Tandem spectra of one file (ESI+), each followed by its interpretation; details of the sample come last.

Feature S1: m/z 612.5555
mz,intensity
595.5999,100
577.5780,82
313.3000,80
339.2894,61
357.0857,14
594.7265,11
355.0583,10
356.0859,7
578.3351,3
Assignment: Ion formula probably C37H74NO5+. Much of the strong signal is not assigned to this ion. Observed at 59.9 min.

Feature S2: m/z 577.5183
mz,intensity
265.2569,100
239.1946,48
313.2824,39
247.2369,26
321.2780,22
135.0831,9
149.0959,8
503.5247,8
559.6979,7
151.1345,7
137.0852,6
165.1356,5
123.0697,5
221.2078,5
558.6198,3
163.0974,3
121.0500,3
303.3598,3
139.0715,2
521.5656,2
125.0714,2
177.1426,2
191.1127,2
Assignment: Ion formula probably C37H69O4+. Observed at 60.0 min.

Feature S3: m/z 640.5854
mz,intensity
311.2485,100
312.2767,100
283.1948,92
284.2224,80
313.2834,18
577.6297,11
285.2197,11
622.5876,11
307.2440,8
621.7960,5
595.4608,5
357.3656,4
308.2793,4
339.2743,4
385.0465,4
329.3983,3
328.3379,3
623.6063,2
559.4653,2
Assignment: Ion formula probably C39H78NO5+. Observed at 60.0 min.

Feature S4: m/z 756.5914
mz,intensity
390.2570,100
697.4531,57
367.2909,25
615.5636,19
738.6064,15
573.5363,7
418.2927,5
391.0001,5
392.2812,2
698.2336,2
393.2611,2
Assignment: Composition C43H83NO7P+; not identified further. Class: Glycerophospholipids. This scan alone may not settle the call. Observed at 60.1 min.
Assigned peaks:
  573.5363: C35H74O3P+

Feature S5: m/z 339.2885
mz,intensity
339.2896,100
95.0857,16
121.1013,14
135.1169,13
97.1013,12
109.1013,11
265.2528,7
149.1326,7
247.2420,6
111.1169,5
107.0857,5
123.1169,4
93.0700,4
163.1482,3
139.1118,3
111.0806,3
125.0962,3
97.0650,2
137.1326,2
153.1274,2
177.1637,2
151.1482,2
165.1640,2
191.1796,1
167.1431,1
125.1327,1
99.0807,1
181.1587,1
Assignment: Ion C21H39O3+, likely [M+H-H2O]+ of C21H40O4; structure open. Observed at 60.1 min.
Assigned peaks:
  93.0700: C7H9+
  95.0857: C7H11+
  97.0650: C6H9O+
  97.1013: C7H13+
  99.0807: C6H11O+
  107.0857: C8H11+
  109.1013: C8H13+
  111.0806: C7H11O+
  111.1169: C8H15+
  121.1013: C9H13+
  123.1169: C9H15+
  125.0962: C8H13O+
  125.1327: C9H17+
  135.1169: C10H15+
  137.1326: C10H17+
  139.1118: C9H15O+
  149.1326: C11H17+
  151.1482: C11H19+
  153.1274: C10H17O+
  163.1482: C12H19+
  165.1640: C12H21+
  167.1431: C11H19O+
  177.1637: C13H21+
  181.1587: C12H21O+
  191.1796: C14H23+
  247.2420: C18H31+
  265.2528: C18H33O+
  339.2896: precursor

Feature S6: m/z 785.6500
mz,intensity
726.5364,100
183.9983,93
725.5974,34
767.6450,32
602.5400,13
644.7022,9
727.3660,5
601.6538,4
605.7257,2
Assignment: Ion formula probably C45H90N2O6P+. This scan alone may not settle the call. Much of the strong signal is not assigned to this ion. Observed at 60.2 min.

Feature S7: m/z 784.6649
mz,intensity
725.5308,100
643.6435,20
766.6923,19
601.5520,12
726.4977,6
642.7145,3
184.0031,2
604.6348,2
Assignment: Composition C46H90NO8+; not identified further. This scan alone may not settle the call. Much of the strong signal is not assigned to this ion. Observed at 60.3 min.

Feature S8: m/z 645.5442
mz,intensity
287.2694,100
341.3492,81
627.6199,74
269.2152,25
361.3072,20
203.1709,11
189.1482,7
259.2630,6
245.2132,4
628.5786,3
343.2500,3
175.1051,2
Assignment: Ion formula probably C41H73O5+. Much of the strong signal is not assigned to this ion. Observed at 60.5 min.

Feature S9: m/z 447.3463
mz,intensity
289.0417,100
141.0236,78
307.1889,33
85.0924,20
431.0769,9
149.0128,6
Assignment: Ion C28H47O4+, likely [M+H]+ of C28H46O4; structure open. Much of the strong signal is not assigned to this ion. Observed at 60.6 min.

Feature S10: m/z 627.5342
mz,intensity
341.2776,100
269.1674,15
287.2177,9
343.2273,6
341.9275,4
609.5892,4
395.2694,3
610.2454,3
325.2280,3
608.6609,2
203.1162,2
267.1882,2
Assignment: Ion formula probably C41H71O4+. This scan alone may not settle the call. Much of the strong signal is not assigned to this ion. Observed at 60.6 min.

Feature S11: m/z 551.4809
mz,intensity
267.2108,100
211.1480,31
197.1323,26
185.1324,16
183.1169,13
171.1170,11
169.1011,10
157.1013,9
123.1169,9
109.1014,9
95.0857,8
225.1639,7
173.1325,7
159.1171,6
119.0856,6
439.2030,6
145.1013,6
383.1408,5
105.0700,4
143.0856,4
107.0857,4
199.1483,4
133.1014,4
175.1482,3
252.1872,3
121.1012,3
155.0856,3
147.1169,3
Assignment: Ion formula probably C38H63O2+. Observed at 60.9 min.
Assigned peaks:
  95.0857: C7H11+
  105.0700: C8H9+
  109.1014: C8H13+
  119.0856: C9H11+
  123.1169: C9H15+
  143.0856: C11H11+
  145.1013: C11H13+
  157.1013: C12H13+
  159.1171: C12H15+
  169.1011: C13H13+
  171.1170: C13H15+
  173.1325: C13H17+
  183.1169: C14H15+
  185.1324: C14H17+
  197.1323: C15H17+
  211.1480: C16H19+
  225.1639: C17H21+
  267.2108: C20H27+
Structure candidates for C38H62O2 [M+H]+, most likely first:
  CCCCCCCCCCCCCCCCCC(=O)OCC=C(C)C=CC=C(C)C=CC1=C(C)C=CCC1(C)C (in silico), p=18%
  other, p=82%

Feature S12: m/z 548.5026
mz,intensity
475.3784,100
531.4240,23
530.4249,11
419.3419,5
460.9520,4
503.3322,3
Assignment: Ion formula probably C35H66NO3+. This scan alone may not settle the call. Much of the strong signal is not assigned to this ion. Observed at 61.0 min.

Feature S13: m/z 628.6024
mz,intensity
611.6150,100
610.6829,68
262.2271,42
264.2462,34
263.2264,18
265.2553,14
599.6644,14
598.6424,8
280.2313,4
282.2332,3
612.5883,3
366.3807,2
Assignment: Composition C42H78NO2+; not identified further. This scan alone may not settle the call. Much of the strong signal is not assigned to this ion. Observed at 61.0 min.

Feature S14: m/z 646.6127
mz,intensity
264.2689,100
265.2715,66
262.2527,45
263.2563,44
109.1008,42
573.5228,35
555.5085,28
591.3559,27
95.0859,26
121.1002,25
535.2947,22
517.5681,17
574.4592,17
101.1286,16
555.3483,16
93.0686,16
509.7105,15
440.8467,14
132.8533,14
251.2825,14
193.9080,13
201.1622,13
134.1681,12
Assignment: Ion formula probably C42H80NO3+. Observed at 61.1 min.

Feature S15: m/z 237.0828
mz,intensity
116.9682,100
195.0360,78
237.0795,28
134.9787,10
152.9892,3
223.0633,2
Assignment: Likely calcium adduct ion: CaC8H21O3S+. Observed at 61.1 min.

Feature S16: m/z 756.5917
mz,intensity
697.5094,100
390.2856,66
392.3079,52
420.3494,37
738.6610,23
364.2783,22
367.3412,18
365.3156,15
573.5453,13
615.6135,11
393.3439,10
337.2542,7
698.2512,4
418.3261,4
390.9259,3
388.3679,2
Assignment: Ion formula probably C43H83NO7P+. This scan alone may not settle the call. Observed at 61.2 min.

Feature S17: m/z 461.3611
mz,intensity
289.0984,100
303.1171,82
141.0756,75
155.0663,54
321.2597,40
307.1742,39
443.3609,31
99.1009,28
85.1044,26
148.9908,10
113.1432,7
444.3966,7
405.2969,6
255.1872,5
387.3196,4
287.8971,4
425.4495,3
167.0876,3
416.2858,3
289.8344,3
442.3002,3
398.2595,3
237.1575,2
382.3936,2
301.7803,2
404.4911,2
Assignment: Composition C29H49O4+; not identified further. This scan alone may not settle the call. Much of the strong signal is not assigned to this ion. Observed at 61.3 min.

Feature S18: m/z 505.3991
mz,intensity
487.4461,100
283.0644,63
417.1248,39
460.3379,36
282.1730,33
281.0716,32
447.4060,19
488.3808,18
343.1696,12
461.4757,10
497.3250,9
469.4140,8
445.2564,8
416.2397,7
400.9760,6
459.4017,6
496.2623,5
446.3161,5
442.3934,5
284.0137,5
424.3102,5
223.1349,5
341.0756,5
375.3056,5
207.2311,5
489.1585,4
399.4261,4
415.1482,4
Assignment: Likely siloxane background ion. This scan alone may not settle the call. Observed at 61.7 min.

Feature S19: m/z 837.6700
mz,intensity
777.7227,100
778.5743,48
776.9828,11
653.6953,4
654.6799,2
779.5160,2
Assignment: Ion formula probably C47H93N2NaO6P+. The selected precursor is its M+2 isotope peak. Observed at 61.8 min.

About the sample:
Species: Mus musculus
Acquired on: LTQ Orbitrap Velos
Method: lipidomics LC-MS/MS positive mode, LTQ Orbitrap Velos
Material: lung
Time: 1 days
Data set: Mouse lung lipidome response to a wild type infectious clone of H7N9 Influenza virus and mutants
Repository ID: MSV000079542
